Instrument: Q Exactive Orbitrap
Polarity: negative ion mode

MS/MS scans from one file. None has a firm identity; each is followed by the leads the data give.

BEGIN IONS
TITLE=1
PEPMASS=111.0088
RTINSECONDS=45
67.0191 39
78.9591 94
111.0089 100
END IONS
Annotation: C5H3O3-; most likely C5H4O3 as [M-H]-. No structure assigned.

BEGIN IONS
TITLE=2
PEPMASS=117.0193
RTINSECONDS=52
73.0295 100 C3H5O2- loss of CO2
99.0089 10 C4H3O3- loss of H2O
117.0194 21 precursor
END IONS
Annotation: [M-H]- of C4H6O4, probably Succinic acid, O=C(O)CCC(=O)O.
Chance of each structure for C4H6O4 [M-H]-: Succinic acid, O=C(O)CCC(=O)O (73%); not listed (27%)

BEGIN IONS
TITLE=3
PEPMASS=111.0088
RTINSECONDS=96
51.9989 1
55.0188 7 C3H3O- loss of C2O2
67.0190 36 C4H3O- loss of CO2
78.9590 34
83.0139 15 C4H3O2- loss of CO
83.1196 1
85.0294 2
111.0089 100 precursor
END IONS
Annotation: C5H3O3-; most likely C5H4O3 as [M-H]-. No structure assigned. This scan alone may not settle the call.
Chance of each structure for C5H4O3 [M-H]-: O=C1C=CC(=CO)O1 (in silico) (13%); 3-hydroxy-2H-pyran-2-one, O=c1occcc1O (7%); Citraconic anhydride, CC1=CC(=O)OC1=O (5%); not listed (75%)
